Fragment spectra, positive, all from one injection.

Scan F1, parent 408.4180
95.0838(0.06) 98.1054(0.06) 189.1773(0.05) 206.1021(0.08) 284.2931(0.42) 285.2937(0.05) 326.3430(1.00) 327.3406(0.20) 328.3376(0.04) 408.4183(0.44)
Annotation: Ion C27H54NO+, likely [M+H]+ of C27H53NO; structure open. A better scan would help confirm this. (p = 0.72). Eluted at 577 s.
Peak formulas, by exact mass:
  284.2931 C18H38NO+
  326.3430 C21H44NO+ loss of C6H10
  408.4183 C27H54NO+ (precursor)

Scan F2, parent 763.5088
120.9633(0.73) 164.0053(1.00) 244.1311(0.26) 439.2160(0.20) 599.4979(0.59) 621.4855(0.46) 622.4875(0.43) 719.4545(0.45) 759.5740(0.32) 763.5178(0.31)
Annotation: Tentative composition C41H74NNaO8P+. What was isolated is the M+1 isotope of that ion. (p = 0.67). Eluted at 602 s.

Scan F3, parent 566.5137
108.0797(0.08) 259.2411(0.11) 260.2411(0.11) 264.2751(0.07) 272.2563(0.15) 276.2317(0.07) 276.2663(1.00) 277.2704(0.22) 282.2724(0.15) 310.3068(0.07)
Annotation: Tentative composition C35H68NO4+. A better scan would help confirm this. Eluted at 566 s.

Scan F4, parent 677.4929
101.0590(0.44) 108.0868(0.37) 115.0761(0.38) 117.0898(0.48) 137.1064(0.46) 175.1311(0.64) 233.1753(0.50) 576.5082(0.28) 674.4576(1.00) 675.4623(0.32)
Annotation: Low-mass fragments fit 115.0761 C6H11O2+. Eluted at 497 s.

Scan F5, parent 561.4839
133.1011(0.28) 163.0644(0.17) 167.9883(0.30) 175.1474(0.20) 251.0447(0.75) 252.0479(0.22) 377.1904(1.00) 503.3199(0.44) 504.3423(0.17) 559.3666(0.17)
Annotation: Tentative composition C36H65O4+. A better scan would help confirm this. Some main peaks are unassigned, so the spectrum may be mixed. Eluted at 547 s.

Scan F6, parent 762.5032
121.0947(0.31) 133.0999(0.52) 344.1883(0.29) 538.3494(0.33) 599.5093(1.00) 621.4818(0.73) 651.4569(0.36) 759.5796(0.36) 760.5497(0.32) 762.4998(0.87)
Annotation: Tentative composition C41H74NNaO8P+. Eluted at 657 s.

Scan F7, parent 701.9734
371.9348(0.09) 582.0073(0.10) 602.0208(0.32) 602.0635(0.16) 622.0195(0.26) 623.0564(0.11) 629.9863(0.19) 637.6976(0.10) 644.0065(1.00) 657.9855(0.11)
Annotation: Precursor loses CO2 to 657.9855, SO3 to 622.0195. Eluted at 827 s.

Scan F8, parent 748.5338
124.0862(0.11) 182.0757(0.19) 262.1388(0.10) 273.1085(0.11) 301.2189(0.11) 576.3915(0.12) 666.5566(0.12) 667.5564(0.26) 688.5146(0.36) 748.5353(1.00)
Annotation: Precursor loses C2H4O2 to 688.5146. Eluted at 576 s.

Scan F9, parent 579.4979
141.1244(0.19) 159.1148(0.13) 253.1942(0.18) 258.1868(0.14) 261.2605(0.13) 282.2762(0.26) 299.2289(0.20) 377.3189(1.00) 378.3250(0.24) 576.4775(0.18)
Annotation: Tentative composition C36H67O5+. A better scan would help confirm this. Some main peaks are unassigned, so the spectrum may be mixed. Eluted at 548 s.

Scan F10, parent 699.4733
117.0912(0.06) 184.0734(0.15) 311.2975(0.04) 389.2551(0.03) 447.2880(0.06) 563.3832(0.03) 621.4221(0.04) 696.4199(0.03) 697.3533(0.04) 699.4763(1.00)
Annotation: Not annotated. Eluted at 495 s.

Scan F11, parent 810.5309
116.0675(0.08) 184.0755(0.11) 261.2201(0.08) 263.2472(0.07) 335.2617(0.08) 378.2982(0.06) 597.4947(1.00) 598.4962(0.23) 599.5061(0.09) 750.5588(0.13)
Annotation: A weak lead: PS 38:5, C44H76NO10P, [M+H]+. A better scan would help confirm this. (p = 0.54). Eluted at 531 s.
Peak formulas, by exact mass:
  184.0755 C12H10NO+
  261.2201 C18H29O+
  599.5061 C39H67O4+

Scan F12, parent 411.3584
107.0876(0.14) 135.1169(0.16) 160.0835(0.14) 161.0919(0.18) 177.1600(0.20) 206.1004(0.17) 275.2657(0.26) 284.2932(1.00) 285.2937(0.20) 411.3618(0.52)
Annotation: Tentative composition C29H47O+. A better scan would help confirm this. Some main peaks are unassigned, so the spectrum may be mixed. Eluted at 579 s.

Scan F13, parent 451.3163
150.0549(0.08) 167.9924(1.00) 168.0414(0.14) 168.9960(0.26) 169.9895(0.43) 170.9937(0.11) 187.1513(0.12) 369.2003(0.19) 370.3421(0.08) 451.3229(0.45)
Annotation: Tentative composition C28H44NaO3+. Another ion of the same compound would help confirm this. Some main peaks are unassigned, so the spectrum may be mixed. Eluted at 492 s.

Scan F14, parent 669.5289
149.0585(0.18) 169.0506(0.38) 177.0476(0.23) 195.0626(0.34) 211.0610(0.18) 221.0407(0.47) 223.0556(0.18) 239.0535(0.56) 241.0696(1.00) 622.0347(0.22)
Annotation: Tentative composition C39H73O8+. Eluted at 604 s.

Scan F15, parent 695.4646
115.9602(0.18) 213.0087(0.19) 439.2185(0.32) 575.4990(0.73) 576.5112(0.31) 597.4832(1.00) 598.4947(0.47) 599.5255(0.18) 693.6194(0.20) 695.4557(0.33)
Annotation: Tentative composition C37H69NaO8P+. (p = 0.58). Eluted at 730 s.
Peak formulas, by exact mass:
  575.4990 C35H68NaO4+
  597.4832 C37H66NaO4+ loss of H3PO4
  598.4947 C37H67NaO4+•
  695.4557 C37H69NaO8P+ (precursor)

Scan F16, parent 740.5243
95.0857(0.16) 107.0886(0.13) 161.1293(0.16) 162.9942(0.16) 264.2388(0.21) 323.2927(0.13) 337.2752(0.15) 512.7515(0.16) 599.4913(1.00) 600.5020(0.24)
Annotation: A weak lead: PE 36:4, C41H74NO8P, [M+H]+. (p = 0.58). Eluted at 626 s.
Peak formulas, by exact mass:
  95.0857 C7H11+
  323.2927 C21H39O2+
  337.2752 C21H37O3+
  600.5020 C38H66NO4+

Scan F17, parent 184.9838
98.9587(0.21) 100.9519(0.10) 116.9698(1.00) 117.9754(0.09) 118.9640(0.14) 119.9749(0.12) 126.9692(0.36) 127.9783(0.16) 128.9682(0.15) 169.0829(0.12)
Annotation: Likely inorganic or metal-containing ion. (p = 0.80). Eluted at 619 s.

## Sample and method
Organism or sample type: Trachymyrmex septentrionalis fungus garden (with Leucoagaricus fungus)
MS platform: maXis
Run details: method: UPLC C18 reversed phase, maXis Q-TOF, ESI positive; material: fungus garden; extract: dichloromethane-methanol 2:1; latitude and longitude as deposited: 33.08 N, 81.77 W; health: healthy; setting: Georgia (colony collection site)
Title: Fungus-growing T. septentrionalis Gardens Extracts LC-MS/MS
